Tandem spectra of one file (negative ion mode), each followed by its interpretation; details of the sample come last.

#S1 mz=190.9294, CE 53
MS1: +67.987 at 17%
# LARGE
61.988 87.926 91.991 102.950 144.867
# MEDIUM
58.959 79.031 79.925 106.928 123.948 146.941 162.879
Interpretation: Reads as inorganic or metal-containing ion. Estimated probability 0.80. Observed at 26.7 min.

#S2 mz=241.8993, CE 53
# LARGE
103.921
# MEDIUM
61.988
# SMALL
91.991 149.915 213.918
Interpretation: Reads as inorganic or metal-containing ion. Estimated probability 0.80. Observed at 26.8 min.

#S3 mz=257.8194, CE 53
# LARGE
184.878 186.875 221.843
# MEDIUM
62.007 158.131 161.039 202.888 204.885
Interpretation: Reads as inorganic or metal-containing ion. Estimated probability 0.80. Observed at 26.8 min.

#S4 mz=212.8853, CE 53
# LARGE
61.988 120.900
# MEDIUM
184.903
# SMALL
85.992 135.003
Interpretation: Reads as inorganic or metal-containing ion. A better scan would help confirm this. Estimated probability 0.76. Observed at 26.9 min.

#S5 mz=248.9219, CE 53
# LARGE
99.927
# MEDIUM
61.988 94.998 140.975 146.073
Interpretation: Reads as inorganic or metal-containing ion. A better scan would help confirm this. Estimated probability 0.78. Observed at 26.9 min.

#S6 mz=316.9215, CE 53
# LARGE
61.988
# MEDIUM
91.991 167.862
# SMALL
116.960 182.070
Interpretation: Best ion formula, uncertain: C7H8ClO6P2S-. A better scan would help confirm this. Some main peaks are unassigned, so the spectrum may be mixed. Observed at 26.9 min.

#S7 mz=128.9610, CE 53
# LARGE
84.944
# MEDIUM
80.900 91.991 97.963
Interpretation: Reads as inorganic or metal-containing ion. Estimated probability 0.80. The spectrum may be mixed. Observed at 27.0 min.

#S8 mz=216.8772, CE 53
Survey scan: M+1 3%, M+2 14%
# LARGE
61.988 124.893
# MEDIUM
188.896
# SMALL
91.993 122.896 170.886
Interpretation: Reads as inorganic or metal-containing ion. Estimated probability 0.80. Observed at 27.0 min.

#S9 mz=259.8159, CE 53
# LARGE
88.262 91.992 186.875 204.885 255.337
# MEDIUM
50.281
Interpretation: Reads as inorganic or metal-containing ion. A better scan would help confirm this. Estimated probability 0.78. Observed at 27.0 min.

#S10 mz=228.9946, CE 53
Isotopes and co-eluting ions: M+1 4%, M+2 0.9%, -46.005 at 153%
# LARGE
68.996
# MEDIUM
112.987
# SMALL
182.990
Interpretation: Ion formula C4H3F6O4-; adduct and structure open. Estimated probability 0.99. Observed at 27.1 min.
Peak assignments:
- 68.996: CF3-
- 182.990: C3HF6O2-

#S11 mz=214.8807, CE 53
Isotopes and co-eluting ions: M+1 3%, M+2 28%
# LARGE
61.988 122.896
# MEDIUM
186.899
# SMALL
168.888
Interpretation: Reads as inorganic or metal-containing ion. Estimated probability 0.80. Observed at 27.1 min.

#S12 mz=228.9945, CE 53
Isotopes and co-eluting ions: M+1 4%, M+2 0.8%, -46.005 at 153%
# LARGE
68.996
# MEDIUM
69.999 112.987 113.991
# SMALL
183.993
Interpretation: Ion formula C4H3F6O4-; adduct and structure open. A better scan would help confirm this. Estimated probability 0.96. Observed at 27.1 min.
Peak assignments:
- 68.996: CF3-

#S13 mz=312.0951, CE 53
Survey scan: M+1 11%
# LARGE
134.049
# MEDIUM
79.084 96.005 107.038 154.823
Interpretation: Best ion formula, uncertain: C11H14N5O6-. Estimated probability 0.52. Observed at 27.1 min.
Peak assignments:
- 107.038: C6H5NO-•
- 134.049: C7H6N2O-•
Chance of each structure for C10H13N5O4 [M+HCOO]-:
- 30% Adenosine, Nc1ncnc2c1ncn2C1OC(CO)C(O)C1O
- 70% none of these

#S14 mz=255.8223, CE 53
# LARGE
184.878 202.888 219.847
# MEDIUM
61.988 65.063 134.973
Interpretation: Reads as inorganic or metal-containing ion. Estimated probability 0.80. Observed at 27.2 min.

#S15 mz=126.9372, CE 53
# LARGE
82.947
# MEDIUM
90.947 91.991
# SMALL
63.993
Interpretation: Reads as inorganic or metal-containing ion. Estimated probability 0.65. Observed at 27.2 min.

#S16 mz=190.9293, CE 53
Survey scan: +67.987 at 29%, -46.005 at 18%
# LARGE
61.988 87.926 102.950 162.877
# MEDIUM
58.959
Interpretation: Reads as inorganic or metal-containing ion. Estimated probability 0.65. Observed at 27.2 min.

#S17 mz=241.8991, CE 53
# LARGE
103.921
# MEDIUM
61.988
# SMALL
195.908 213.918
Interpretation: Reads as inorganic or metal-containing ion. Estimated probability 0.80. Observed at 27.2 min.

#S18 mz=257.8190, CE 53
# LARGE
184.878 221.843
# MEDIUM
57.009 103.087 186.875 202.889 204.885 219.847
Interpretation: Reads as inorganic or metal-containing ion. Estimated probability 0.80. Observed at 27.2 min.

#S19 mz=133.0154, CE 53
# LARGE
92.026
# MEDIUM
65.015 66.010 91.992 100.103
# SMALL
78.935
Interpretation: Best ion formula, uncertain: C5HN4O-. Some main peaks are unassigned, so the spectrum may be mixed. The spectrum may be mixed. Observed at 27.3 min.

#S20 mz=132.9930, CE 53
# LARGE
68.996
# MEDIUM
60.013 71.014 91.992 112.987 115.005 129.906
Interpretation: Small ions: 71.014 C3H3O2-. The spectrum may be mixed. Observed at 27.3 min.

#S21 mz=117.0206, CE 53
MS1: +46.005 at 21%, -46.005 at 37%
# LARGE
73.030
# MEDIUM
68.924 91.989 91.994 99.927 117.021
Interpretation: Mass differences fit CO2 to 73.030. Small ions: 73.030 C3H5O2-. Observed at 27.3 min.

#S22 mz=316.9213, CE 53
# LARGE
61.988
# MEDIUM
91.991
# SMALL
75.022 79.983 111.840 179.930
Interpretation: Best ion formula, uncertain: C7H8ClO6P2S-. A better scan would help confirm this. Some main peaks are unassigned, so the spectrum may be mixed. Observed at 27.3 min.

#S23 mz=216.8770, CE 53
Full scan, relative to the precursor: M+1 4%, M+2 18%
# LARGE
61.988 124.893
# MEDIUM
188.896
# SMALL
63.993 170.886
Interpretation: Reads as inorganic or metal-containing ion. Estimated probability 0.80. Observed at 27.4 min.

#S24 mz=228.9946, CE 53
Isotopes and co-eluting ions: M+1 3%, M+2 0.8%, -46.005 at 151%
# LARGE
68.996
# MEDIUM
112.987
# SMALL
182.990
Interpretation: Ion formula C4H3F6O4-; adduct and structure open. Estimated probability 0.99. Observed at 27.4 min.
Peak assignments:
- 68.996: CF3-
- 182.990: C3HF6O2-

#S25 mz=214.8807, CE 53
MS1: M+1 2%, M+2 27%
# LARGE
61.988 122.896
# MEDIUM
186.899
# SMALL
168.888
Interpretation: Reads as inorganic or metal-containing ion. A better scan would help confirm this. Estimated probability 0.75. Observed at 27.4 min.

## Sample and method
Organism or sample type: Mus musculus
MS platform: Thermo Q Exactive Orbitrap
Study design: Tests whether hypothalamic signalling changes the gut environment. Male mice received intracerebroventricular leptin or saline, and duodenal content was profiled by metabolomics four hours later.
Material: duodenum intestinal content
Treatment: intracerebroventricular leptin
Time: 4 h after injection
Dose: 3 µg per mouse
This injection: treatment group: Leptin
Title: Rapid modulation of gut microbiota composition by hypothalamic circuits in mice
